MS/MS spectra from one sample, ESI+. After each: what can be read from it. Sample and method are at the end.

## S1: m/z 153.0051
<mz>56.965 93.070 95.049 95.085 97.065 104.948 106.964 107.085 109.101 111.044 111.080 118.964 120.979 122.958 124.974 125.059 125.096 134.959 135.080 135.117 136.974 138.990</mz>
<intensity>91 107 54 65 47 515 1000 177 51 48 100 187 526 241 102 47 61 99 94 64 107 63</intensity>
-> Likely inorganic or metal-containing ion. A better scan would help confirm this. Estimated probability 0.78. Elutes at 17.7 min.

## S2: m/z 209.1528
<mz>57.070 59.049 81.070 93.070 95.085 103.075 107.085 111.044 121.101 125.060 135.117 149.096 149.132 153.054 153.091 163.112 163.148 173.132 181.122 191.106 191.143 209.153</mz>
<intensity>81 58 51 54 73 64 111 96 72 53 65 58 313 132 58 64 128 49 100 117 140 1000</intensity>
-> Ion C13H21O2+, likely [M+H]+ of C13H20O2; structure open. Estimated probability 0.84. Elutes at 17.7 min.
Annotated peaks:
57.070: C4H9+
59.049: C3H7O+
81.070: C6H9+
93.070: C7H9+
95.085: C7H11+
103.075: C5H11O2+
107.085: C8H11+
111.044: C6H7O2+ loss of C7H14
121.101: C9H13+ loss of C4H8O2
125.060: C7H9O2+ loss of C6H12
135.117: C10H15+ loss of C3H6O2
149.096: C10H13O+ loss of C3H8O
149.132: C11H17+ loss of C2H4O2
153.091: C9H13O2+ loss of C4H8
163.112: C11H15O+ loss of C2H6O
163.148: C12H19+ loss of CH2O2
173.132: C13H17+ loss of 2 H2O
181.122: C11H17O2+ loss of C2H4
191.143: C13H19O+ loss of H2O
209.153: precursor

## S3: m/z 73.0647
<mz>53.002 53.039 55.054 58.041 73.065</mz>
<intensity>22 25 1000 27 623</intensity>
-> Ion C4H9O+, likely [M+H]+ of C4H8O; structure open. Likely class: Organooxygen compounds. Estimated probability 0.95. Elutes at 17.7 min.
Annotated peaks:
55.054: C4H7+ loss of H2O
73.065: precursor
Structure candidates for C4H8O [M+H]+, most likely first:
Butanone, CCC(C)=O: 0.47
2-methylpropanal, CC(C)C=O: 0.11
something else: 0.42

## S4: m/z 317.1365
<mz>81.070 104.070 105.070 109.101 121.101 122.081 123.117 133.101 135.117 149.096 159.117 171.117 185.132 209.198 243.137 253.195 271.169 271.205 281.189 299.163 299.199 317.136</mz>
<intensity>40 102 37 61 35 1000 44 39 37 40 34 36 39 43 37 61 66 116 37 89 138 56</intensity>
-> Ion formula probably C18H21O5+. This spectrum alone may not be enough to confirm it. Some main peaks are unassigned, so the spectrum may be mixed. Elutes at 17.7 min.

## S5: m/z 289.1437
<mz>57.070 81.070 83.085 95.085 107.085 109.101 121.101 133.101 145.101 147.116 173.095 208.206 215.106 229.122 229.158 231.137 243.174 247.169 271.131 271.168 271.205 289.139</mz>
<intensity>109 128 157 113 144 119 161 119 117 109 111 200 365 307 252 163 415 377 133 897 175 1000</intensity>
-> Ion formula probably C17H21O4+. A better scan would help confirm this. Estimated probability 0.75. Elutes at 17.7 min.
Annotated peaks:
57.070: C4H9+
81.070: C6H9+
83.085: C6H11+
95.085: C7H11+
107.085: C8H11+
109.101: C8H13+
121.101: C9H13+
133.101: C10H13+
145.101: C11H13+
147.116: C11H15+
173.095: C12H13O+
215.106: C14H15O2+ loss of C3H6O2
229.122: C15H17O2+ loss of C2H4O2
231.137: C15H19O2+ loss of C2H2O2

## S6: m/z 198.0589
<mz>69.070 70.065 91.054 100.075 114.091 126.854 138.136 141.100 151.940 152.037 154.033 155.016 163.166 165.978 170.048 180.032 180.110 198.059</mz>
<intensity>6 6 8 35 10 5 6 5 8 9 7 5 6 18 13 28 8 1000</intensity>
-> Ion formula probably C6H13FNO3S+. A better scan would help confirm this. Elutes at 17.8 min.

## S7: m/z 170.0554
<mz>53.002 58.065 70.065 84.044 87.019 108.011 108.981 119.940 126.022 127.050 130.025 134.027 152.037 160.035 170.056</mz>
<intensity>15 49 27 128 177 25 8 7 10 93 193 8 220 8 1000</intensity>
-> Precursor loses HNCO to 127.050. Small ions: 127.050 C5H7N2O2+, 84.044 C4H6NO+, 70.065 C4H8N+. Elutes at 17.8 min.

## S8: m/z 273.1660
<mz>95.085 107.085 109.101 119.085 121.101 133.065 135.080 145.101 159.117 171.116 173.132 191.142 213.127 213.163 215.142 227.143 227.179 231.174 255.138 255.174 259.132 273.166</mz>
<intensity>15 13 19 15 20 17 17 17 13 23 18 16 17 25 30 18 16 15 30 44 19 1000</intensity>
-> Small ions: 173.132 C13H17+, 171.116 C13H15+, 159.117 C12H15+, 145.101 C11H13+, 121.101 C9H13+, 119.085 C9H11+, 109.101 C8H13+, 107.085 C8H11+, 95.085 C7H11+. Elutes at 17.8 min.

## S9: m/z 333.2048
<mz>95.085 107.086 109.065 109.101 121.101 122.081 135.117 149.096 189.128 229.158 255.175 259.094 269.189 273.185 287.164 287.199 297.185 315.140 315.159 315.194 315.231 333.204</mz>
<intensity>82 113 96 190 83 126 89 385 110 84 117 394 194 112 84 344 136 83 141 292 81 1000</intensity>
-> The ion is C20H29O4+. Estimated probability 0.99. Elutes at 17.8 min.
Annotated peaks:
95.085: C7H11+
107.086: C8H11+
109.065: C7H9O+
109.101: C8H13+
121.101: C9H13+
135.117: C10H15+
149.096: C10H13O+
189.128: C13H17O+
229.158: C16H21O+
255.175: C18H23O+ loss of C2H6O3
269.189: C19H25O+ loss of CH2O2 + H2O
273.185: C18H25O2+ loss of C2H4O2
287.164: C18H23O3+ loss of C2H6O
287.199: C19H27O2+ loss of CH2O2
297.185: C20H25O2+ loss of 2 H2O
315.194: C20H27O3+ loss of H2O
333.204: precursor

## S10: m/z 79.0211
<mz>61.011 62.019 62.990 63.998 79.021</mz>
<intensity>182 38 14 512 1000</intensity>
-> Dimethyl sulfoxide, C[S+](C)[O-]; C2H6OS, [M+H]+. No standard was run. Estimated probability 0.90. Elutes at 17.8 min.
Annotated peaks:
61.011: C2H5S+ loss of H2O
79.021: precursor
Structure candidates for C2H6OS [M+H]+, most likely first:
Dimethyl sulfoxide, C[S+](C)[O-]: 0.90
something else: 0.10

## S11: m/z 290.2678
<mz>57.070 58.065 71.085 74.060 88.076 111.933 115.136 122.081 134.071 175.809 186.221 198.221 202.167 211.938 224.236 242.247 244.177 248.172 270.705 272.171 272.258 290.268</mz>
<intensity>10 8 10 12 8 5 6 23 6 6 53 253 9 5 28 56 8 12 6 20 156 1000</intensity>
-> Tentatively 2-(dodecylamino)-2-(hydroxymethyl)propane-1,3-diol, CCCCCCCCCCCCNC(CO)(CO)CO or a related isomer (C16H35NO3, [M+H]+). Likely class: Organonitrogen compounds. Estimated probability 0.65. Elutes at 17.8 min.
Annotated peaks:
57.070: C4H9+
74.060: C3H8NO+
122.081: C4H12NO3+
186.221: C12H28N+
198.221: C13H28N+ loss of C3H8O3
224.236: C15H30N+ loss of CH6O3
242.247: C15H32NO+ loss of CH4O2
272.258: C16H34NO2+ loss of H2O
290.268: precursor
Structure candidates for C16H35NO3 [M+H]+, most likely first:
2-(dodecylamino)-2-(hydroxymethyl)propane-1,3-diol, CCCCCCCCCCCCNC(CO)(CO)CO: 0.65
something else: 0.35

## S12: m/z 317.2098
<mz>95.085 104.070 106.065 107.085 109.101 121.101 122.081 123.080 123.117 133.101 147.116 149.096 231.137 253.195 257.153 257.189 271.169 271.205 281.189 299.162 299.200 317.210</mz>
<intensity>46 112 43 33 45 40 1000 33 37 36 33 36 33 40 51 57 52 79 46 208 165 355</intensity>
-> Ion formula probably C20H29O3+. Some main peaks are unassigned, so the spectrum may be mixed. Elutes at 17.8 min.

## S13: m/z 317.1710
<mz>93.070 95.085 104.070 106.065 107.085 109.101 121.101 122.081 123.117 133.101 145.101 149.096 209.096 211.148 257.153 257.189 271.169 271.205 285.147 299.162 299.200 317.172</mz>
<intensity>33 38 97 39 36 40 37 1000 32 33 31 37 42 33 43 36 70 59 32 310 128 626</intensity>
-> Ion formula probably C17H26NaO4+. A better scan would help confirm this. Elutes at 17.8 min.

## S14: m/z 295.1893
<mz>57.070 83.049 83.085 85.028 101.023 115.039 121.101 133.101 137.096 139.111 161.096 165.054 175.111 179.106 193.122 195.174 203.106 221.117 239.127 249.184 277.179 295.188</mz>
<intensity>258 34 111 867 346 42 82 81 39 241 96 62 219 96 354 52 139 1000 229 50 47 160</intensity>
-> Ion C17H27O4+, likely [M+H]+ of C17H26O4; structure open. Estimated probability 0.88. Elutes at 17.8 min.
Annotated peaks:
57.070: C4H9+
83.085: C6H11+
85.028: C4H5O2+
101.023: C4H5O3+
115.039: C5H7O3+
121.101: C9H13+
133.101: C10H13+
139.111: C9H15O+
161.096: C11H13O+
165.054: C9H9O3+
175.111: C12H15O+
179.106: C11H15O2+
193.122: C12H17O2+
195.174: C13H23O+
221.117: C13H17O3+ loss of C4H10O
239.127: C13H19O4+ loss of C4H8
249.184: C16H25O2+ loss of CH2O2
277.179: C17H25O3+ loss of H2O
295.188: precursor

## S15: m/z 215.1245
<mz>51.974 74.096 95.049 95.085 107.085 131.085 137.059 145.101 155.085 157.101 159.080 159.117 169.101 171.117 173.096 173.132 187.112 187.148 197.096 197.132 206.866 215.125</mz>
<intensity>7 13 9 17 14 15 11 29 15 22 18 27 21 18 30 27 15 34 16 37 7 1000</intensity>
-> Small ions: 74.096 C4H12N+. Elutes at 17.8 min.

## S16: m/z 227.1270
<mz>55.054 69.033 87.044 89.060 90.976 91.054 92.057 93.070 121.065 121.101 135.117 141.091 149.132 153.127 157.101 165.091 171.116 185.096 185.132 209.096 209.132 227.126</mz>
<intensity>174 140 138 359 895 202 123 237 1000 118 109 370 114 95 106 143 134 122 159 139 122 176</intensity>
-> Tentatively 2-[2-(2-phenoxyethoxy)ethoxy]ethanol, OCCOCCOCCOc1ccccc1 (C12H18O4, [M+H]+). A better scan would help confirm this. Estimated probability 0.57. Elutes at 17.8 min.
Annotated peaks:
55.054: C4H7+
69.033: C4H5O+
87.044: C4H7O2+
89.060: C4H9O2+
91.054: C7H7+
93.070: C7H9+
121.065: C8H9O+
121.101: C9H13+
135.117: C10H15+ loss of C2H4O4
141.091: C8H13O2+ loss of C4H6O2
149.132: C11H17+ loss of CH2O4
153.127: C10H17O+ loss of C2H2O3
165.091: C10H13O2+ loss of C2H6O2
227.126: precursor
Structure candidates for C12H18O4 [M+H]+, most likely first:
2-[2-(2-phenoxyethoxy)ethoxy]ethanol, OCCOCCOCCOc1ccccc1: 0.57
something else: 0.43

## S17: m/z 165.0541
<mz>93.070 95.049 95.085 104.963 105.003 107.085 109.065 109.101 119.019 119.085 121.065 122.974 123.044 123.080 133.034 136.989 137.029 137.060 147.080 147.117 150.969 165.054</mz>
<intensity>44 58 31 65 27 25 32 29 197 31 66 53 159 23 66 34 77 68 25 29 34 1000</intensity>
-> Ion formula probably C9H9O3+. A better scan would help confirm this. Elutes at 17.9 min.

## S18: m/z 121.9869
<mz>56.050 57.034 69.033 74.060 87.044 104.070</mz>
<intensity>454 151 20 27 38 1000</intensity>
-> Likely inorganic or metal-containing ion. A better scan would help confirm this. Estimated probability 0.78. Elutes at 17.9 min.

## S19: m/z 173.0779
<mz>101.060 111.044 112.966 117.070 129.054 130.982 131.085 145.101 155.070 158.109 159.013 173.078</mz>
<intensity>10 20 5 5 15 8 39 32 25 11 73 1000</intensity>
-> Ion formula probably C6H14NaO4+. Another ion of the same compound would help confirm this. Elutes at 17.9 min.

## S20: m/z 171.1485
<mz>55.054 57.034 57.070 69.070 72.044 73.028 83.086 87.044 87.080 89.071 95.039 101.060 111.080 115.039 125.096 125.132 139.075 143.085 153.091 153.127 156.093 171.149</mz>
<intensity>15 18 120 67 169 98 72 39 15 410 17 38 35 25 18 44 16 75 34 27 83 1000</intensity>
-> Tentatively 3-Cyclohexyl-1,1-dimethylurea, CN(C)C(=O)NC1CCCCC1 or a related isomer (C9H18N2O, [M+H]+). Estimated probability 0.51. Elutes at 17.9 min.
Annotated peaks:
57.034: C3H5O+
57.070: C4H9+
69.070: C5H9+
72.044: C3H6NO+ loss of C6H13N
83.086: C6H11+ loss of C3H8N2O
89.071: C3H9N2O+ loss of C6H10
111.080: C7H11O+ loss of C2H8N2
125.096: C8H13O+ loss of CH6N2
171.149: precursor
Structure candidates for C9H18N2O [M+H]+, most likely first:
3-Cyclohexyl-1,1-dimethylurea, CN(C)C(=O)NC1CCCCC1: 0.32
something else: 0.68

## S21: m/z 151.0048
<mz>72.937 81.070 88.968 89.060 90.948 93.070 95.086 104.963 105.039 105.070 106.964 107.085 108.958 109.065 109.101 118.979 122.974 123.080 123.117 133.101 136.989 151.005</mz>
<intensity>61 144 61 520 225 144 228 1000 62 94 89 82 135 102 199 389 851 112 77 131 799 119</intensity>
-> Likely inorganic or metal-containing ion. Estimated probability 0.80. Elutes at 17.9 min.

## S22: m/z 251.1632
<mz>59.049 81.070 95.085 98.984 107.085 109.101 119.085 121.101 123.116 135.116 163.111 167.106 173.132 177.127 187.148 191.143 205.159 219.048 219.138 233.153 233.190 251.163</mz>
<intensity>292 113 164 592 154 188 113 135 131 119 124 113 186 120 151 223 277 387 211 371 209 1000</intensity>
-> Ion C15H23O3+, likely [M+H]+ of C15H22O3; structure open. Estimated probability 0.84. Elutes at 17.9 min.
Annotated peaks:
59.049: C3H7O+
81.070: C6H9+
95.085: C7H11+
107.085: C8H11+
109.101: C8H13+
119.085: C9H11+
121.101: C9H13+
123.116: C9H15+
135.116: C10H15+
163.111: C11H15O+ loss of C4H8O2
167.106: C10H15O2+ loss of C5H8O
173.132: C13H17+ loss of C2H6O3
177.127: C12H17O+ loss of C3H6O2
187.148: C14H19+ loss of CH2O2 + H2O
191.143: C13H19O+ loss of C2H4O2
205.159: C14H21O+ loss of CH2O2
219.138: C14H19O2+ loss of CH4O
233.153: C15H21O2+ loss of H2O
251.163: precursor
Structure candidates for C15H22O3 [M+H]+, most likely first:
Sterpuric acid, CC1=C2CC(C)(C(=O)O)CC2CC2(C)CCC12O: 0.04
Paneolilludinic acid, CC1=C2CC(C)(C(=O)O)CC2CC(C)(O)C12CC2: 0.04
CC(C)=C1CCC2(C)CC3OC3(C(=O)O)CCC12: 0.03
Dihydroterrecyclic acid, CC1C(=O)CC2C3CCC(C(=O)O)C12CC3(C)C: 0.03
something else: 0.86

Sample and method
Acquired on: Q Exactive HF
Preparation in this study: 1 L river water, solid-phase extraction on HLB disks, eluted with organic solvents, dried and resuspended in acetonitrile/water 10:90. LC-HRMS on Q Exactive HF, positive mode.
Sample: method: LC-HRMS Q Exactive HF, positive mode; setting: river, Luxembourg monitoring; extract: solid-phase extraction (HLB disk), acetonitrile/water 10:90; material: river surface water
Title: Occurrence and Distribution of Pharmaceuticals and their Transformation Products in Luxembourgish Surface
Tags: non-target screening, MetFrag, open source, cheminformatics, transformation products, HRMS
